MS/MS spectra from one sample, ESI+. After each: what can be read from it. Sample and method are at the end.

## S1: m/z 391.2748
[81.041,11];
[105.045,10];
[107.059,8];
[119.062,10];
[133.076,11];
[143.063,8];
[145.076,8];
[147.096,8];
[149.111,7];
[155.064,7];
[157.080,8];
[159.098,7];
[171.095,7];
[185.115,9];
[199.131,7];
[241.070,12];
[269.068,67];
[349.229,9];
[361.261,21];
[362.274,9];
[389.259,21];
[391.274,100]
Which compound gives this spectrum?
Small ions: 145.076 C9H9N2+, 133.076 C8H9N2+. No formula scored well. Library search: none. RT = 244 s

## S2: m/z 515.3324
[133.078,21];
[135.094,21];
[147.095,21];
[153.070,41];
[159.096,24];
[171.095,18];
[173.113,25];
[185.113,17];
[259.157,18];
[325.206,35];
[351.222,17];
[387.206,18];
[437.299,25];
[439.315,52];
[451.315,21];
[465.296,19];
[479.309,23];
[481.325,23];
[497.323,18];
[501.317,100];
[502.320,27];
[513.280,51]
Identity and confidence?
Neutral losses: 2 H2O to 479.309, CH2O2 + H2O to 451.315. No formula scored well. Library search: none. RT = 241 s

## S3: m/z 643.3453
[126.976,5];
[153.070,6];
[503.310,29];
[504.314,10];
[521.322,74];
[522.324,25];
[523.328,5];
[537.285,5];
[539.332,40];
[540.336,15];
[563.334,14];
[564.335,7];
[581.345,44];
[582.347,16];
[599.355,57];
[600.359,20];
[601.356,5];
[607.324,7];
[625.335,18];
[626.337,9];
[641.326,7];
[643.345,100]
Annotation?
Tentative composition C34H52NaO10+. Estimated probability 0.60. RT = 242 s.
Peak formulas, by exact mass: 643.345 precursor; 625.335 C34H50NaO9+ loss of H2O; 599.355 C33H52NaO8+ loss of CO2; 581.345 C33H50NaO7+ loss of CH2O3; 563.334 C33H48NaO6+ loss of CH4O4; 539.332 C31H48NaO6+; 521.322 C31H46NaO5+; 153.070 C12H9+

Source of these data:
Organism or sample type: Rhodofomes cajanderi
MS platform: impact HD
Study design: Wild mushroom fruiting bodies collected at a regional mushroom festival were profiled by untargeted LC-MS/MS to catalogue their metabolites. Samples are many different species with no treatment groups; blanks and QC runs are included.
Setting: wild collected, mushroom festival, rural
Material: mushroom fruiting body tissue
Extract: methanol
Title: Mount Pisgah Mushrooms 2019 Samples
Keywords: Mushrooms, Mount Pisgah
MassIVE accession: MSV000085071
